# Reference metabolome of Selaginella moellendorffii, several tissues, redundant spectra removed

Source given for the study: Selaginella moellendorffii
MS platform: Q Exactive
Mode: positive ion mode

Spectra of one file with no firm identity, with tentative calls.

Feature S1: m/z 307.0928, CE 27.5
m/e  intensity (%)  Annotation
163.0389  100  C9H7O3+
157.0761  38  C10H9N2+
128.1184  34
158.0601  30  C10H8NO+
72.0816  27  C4H10N+
84.0815  23  C5H10N+
130.0652  20  C9H8N+
203.0816  17  C11H11N2O2+
175.0869  13  C10H11N2O+
215.1391  13
289.0817  12  C14H13N2O5+ (loss of H2O)
234.1125  12
140.0705  11  C7H10NO2+
114.1029  11
89.1079  11
261.0875  9  C13H13N2O4+ (loss of CH2O2)
233.1282  9
243.1709  9
271.0706  8
159.0917  8  C10H11N2+
168.0656  7  C8H10NO3+
132.0445  7  C8H6NO+
Assignment: C14H15N2O6+; most likely C14H14N2O6 as [M+H]+. No structure assigned. (p = 0.79)

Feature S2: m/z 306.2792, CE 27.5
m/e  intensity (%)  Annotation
306.2791  100  C20H36NO+ precursor
98.0606  8  C5H8NO+
69.0706  5  C5H9+
81.0705  5  C6H9+
55.0550  4  C4H7+
95.0858  3  C7H11+
83.0863  2  C6H11+
67.0550  1  C5H7+
109.1016  1  C8H13+
107.0856  1  C8H11+
218.9454  1
264.1309  1
85.0530  1
135.9402  1
150.9796  1
63.9243  1
63.9542  1
Assignment: C20H36NO+; most likely C20H35NO as [M+H]+. No structure assigned. (p = 0.71).
Structure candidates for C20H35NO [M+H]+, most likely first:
  2-[(8Z,11Z)-heptadeca-8,11-dienyl]-4,5-dihydro-1,3-oxazole, CCCCCC=CCC=CCCCCCCCC1=NCCO1, p=49%
  not listed, p=51%

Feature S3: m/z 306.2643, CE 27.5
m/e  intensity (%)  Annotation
306.2640  100  C16H36NO4+ precursor
244.2272  59  C14H30NO2+ (loss of C2H6O2)
200.2010  28  C12H26NO+
70.0660  11  C4H8N+
146.1177  10  C7H16NO2+
132.1022  8  C6H14NO2+
88.0765  7  C4H10NO+
102.0920  5  C5H12NO+
156.1747  3  C10H22N+
57.0709  3  C4H9+
71.0864  2  C5H11+
86.0970  2
182.1903  2
Assignment: [M+H]+ of C16H35NO4; best candidate, uncertain: 2-[2-[2-(2-hydroxyethoxy)ethyl-octylamino]ethoxy]ethanol, CCCCCCCCN(CCOCCO)CCOCCO. (p = 0.59).
Structure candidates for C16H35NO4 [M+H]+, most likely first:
  2-[2-[2-(2-hydroxyethoxy)ethyl-octylamino]ethoxy]ethanol, CCCCCCCCN(CCOCCO)CCOCCO, p=59%
  not listed, p=41%

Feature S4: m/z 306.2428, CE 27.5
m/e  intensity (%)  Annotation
306.2431  100  C19H32NO2+ precursor
165.1274  77  C11H17O+
289.2156  50
95.0861  24  C7H11+
109.0653  24  C7H9O+
191.1440  14  C13H19O+
105.0705  9  C8H9+
107.0861  9  C8H11+
71.0863  8  C5H11+
81.0706  8  C6H9+
93.0704  7  C7H9+
119.0850  7  C9H11+
153.9444  7
111.0809  6  C7H11O+
109.9678  5
Assignment: Tentative composition C19H32NO2+. (p = 0.90)

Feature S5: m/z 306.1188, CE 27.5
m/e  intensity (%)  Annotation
202.1075  100  C9H16NO4+
142.0865  18  C7H12NO2+
124.0760  14  C7H10NO+
184.0970  13  C9H14NO3+
98.0242  12  C4H4NO2+
116.0346  8  C4H6NO3+
100.0399  6  C4H6NO2+
73.0293  6  C3H5O2+
95.0498  5  C6H7O+
Assignment: C12H20NO8+; most likely C12H19NO8 as [M+H]+. No structure assigned. (p = 0.86)

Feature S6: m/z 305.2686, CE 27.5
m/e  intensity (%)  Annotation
89.0603  100
57.0708  48  C4H9+
151.0966  44  C6H15O4+
71.0863  27  C5H11+
85.1019  19  C6H13+
133.0859  12
305.2690  4  C17H37O4+ precursor
107.0704  4
97.1016  3
96.0819  3
Assignment: [M+H]+ of C17H36O4; probably 2-[2-(2-undecoxyethoxy)ethoxy]ethanol, CCCCCCCCCCCOCCOCCOCCO or a near isomer. (p = 0.71).
Structure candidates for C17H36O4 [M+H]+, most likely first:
  2-[2-(2-undecoxyethoxy)ethoxy]ethanol, CCCCCCCCCCCOCCOCCOCCO, p=71%
  2-[2-[2-(2-methyldecoxy)ethoxy]ethoxy]ethanol, CCCCCCCCC(C)COCCOCCOCCO, p=4%
  not listed, p=25%

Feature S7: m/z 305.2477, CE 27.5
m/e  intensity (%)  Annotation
305.2488  100  C20H33O2+ precursor
121.1013  53  C9H13+
196.9746  40
81.0706  38  C6H9+
214.9851  31
95.0865  27  C7H11+
93.0706  18  C7H9+
219.9905  17
107.0862  16  C8H11+
218.1411  16
109.1020  16  C8H13+
147.1171  13  C11H15+
171.1169  12
67.0552  11  C5H7+
79.0552  11  C6H7+
69.0707  10  C5H9+
238.0005  9
54.9263  8
139.9408  8
59.0499  7  C3H7O+
117.0706  7  C9H9+
59.9486  6
Assignment: C20H33O2+; most likely C20H32O2 as [M+H]+. No structure assigned. (p = 0.78).
Structure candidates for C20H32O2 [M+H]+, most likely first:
  Methandriol, CC12CCC(O)CC1=CCC1C2CCC2(C)C1CCC2(C)O, p=11%
  not listed, p=89%

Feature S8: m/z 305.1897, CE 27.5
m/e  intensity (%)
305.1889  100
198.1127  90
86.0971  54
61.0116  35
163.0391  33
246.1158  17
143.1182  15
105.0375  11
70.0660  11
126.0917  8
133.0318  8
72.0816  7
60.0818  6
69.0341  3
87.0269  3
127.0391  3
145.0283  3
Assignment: Precursor loses C3H9N to 246.1158. Fragments with one fitting formula: 143.1182 C7H15N2O+, 126.0917 C7H12NO+, 86.0971 C5H12N+.
